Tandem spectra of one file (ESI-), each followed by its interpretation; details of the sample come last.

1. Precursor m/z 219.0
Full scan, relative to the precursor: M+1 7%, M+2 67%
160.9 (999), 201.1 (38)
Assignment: Composition C8H5Cl2O3-; not identified further. A better scan would help confirm this. Elutes at 24.4 min. CE 35.

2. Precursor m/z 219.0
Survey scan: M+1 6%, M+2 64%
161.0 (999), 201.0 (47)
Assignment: Ion formula probably C8H5Cl2O3-. A better scan would help confirm this. Elutes at 24.4 min. CE 35.

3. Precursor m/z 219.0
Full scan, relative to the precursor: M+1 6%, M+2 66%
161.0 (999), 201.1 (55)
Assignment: C8H5Cl2O3-; most likely C8H6Cl2O3 as [M-H]-. No structure assigned. A better scan would help confirm this. Confidence 0.87. Elutes at 24.5 min. CE 35.
Structure candidates for C8H6Cl2O3 [M-H]-, most likely first: 2,4-Dichlorophenoxyacetic acid, O=C(O)COc1ccc(Cl)cc1Cl (0.26); 3,4-dichlorophenoxyacetic acid, O=C(O)COc1ccc(Cl)c(Cl)c1 (0.09); not listed (0.65)

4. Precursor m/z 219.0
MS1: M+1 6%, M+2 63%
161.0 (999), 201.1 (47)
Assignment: Composition C8H5Cl2O3-; not identified further. A better scan would help confirm this. Elutes at 24.4 min. CE 35.

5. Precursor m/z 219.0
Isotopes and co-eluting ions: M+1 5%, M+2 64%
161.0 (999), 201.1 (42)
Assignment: Composition C8H5Cl2O3-; not identified further. A better scan would help confirm this. Elutes at 24.5 min. CE 35.

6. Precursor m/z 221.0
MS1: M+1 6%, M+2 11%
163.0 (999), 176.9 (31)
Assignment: Composition C8H5Cl2O3-; not identified further. What was isolated is the M+2 isotope of that ion. Elutes at 24.5 min. CE 35.

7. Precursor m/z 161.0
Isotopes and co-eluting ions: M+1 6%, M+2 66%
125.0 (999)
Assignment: Ion formula probably C6H3Cl2O-. Possibly formed in the source. Elutes at 24.4 min. CE 35.

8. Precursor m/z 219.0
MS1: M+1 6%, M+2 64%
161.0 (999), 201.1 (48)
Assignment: Ion formula probably C8H5Cl2O3-. A better scan would help confirm this. Elutes at 24.5 min. CE 35.

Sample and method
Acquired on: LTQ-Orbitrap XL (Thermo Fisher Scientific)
Sample: a blank or control run
Dataset: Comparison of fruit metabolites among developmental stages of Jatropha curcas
